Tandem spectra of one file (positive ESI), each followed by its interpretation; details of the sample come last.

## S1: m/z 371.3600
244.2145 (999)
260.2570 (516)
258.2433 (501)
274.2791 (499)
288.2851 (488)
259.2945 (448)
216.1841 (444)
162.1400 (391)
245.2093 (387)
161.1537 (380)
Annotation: By mass alone: 161.1537 C9H21O2+. tR 1703 s.

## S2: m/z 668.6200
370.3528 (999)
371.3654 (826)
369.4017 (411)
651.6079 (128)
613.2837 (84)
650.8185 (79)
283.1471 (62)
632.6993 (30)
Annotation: Tentative composition C41H82NO5+. This scan alone may not settle the call. tR 1705 s.

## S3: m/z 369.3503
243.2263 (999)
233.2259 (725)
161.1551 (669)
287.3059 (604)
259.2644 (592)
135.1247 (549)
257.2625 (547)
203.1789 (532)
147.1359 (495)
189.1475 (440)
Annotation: Ion formula C27H45+; adduct and structure open. This scan alone may not settle the call. Much of the strong signal is not assigned to this ion. tR 1707 s.

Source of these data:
Organism: Homo sapiens
MS platform: LTQ Velos ETD
Study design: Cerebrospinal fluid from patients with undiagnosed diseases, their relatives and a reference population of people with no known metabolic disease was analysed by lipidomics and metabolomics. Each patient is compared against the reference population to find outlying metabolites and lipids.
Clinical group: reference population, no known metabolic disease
Material: cerebrospinal fluid
Method: LC-MS/MS lipidomics, positive mode
Data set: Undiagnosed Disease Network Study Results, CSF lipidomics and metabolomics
